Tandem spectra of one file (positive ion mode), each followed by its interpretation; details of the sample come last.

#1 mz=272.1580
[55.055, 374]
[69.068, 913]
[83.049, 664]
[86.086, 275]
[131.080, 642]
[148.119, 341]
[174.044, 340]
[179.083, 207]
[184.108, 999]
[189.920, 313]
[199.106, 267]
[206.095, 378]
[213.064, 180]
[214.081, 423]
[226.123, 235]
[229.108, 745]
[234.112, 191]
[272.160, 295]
Best ion formula, uncertain: C15H23NNaO2+. This ion alone may not settle the call. It comes off at 2.2 min.
Peaks: 55.055 = C4H7+ | 83.049 = C5H7O+ (C10H16NNaO lost) | 184.108 = C11H15NNa+ (C4H8O2 lost) | 214.081 = C11H13NNaO2+ (C4H10 lost) | 272.160 = C15H23NNaO2+ (precursor)

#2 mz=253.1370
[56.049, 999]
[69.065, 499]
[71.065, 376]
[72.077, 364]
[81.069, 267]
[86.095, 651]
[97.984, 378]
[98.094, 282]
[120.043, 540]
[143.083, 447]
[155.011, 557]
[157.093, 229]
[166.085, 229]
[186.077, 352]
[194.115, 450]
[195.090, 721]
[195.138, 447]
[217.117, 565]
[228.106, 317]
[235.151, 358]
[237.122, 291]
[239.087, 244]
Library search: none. No confident formula. Losses from the precursor: 2 H2O to 217.117. Fragments with one fitting formula: 86.095 C5H12N+, 56.049 C3H6N+. Possible markers: 86.095 (leucine or isoleucine immonium). It comes off at 1.7 min.

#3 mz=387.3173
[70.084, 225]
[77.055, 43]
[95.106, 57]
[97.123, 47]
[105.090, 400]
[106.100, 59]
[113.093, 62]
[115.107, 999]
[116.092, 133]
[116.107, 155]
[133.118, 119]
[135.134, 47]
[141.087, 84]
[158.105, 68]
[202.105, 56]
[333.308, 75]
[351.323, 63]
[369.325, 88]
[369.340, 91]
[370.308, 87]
Best ion formula, uncertain: C21H43N2O4+. A better scan would help confirm this. It comes off at 2.0 min.

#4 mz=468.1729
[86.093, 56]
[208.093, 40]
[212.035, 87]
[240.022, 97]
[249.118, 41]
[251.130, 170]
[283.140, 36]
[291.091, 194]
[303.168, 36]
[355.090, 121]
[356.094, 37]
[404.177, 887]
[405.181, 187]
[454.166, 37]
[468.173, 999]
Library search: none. Ranked ion formulas (unconfirmed): C24H26N3O7+ (score 0.32, explains 92%). It comes off at 1.2 min.

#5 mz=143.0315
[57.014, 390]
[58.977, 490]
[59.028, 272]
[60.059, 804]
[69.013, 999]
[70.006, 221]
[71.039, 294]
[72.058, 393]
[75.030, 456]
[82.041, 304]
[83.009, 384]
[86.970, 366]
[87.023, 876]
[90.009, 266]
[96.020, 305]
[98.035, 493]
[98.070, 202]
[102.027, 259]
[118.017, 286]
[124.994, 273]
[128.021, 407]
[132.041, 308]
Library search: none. No confident formula. Losses from the precursor: C4H8 to 86.970. It comes off at 0.8 min.

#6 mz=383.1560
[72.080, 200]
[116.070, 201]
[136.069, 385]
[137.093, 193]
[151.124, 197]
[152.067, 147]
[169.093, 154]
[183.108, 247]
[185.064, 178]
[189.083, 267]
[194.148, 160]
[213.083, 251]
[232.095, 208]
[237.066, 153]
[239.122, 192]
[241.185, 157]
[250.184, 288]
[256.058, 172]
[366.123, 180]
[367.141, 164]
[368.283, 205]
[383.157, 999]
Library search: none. No confident formula. Fragments with one fitting formula: 151.124 C9H15N2+, 116.070 C5H10NO2+, 72.080 C4H10N+. It comes off at 1.5 min.

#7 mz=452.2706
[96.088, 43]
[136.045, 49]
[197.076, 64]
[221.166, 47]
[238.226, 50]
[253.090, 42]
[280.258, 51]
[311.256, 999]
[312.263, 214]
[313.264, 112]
The ion is C21H43NO7P+. Likely class: Glycerophospholipids. A better scan would help confirm this. It comes off at 2.1 min.
Peaks: 311.256 = C19H35O3+ (C2H8NO4P lost)

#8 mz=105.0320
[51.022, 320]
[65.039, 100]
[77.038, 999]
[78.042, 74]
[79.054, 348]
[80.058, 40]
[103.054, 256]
Best ion formula, uncertain: C7H5O+. A better scan would help confirm this. It comes off at 1.9 min.
Peaks: 51.022 = C4H3+ (C3H2O lost) | 77.038 = C6H5+ (CO lost)

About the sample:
Organism or sample type: Antarctic bacteria
Acquired on: Agilent QTOF
Sample metadata: treatment: sodium nitroprusside (SNP); medium: YEME
Title: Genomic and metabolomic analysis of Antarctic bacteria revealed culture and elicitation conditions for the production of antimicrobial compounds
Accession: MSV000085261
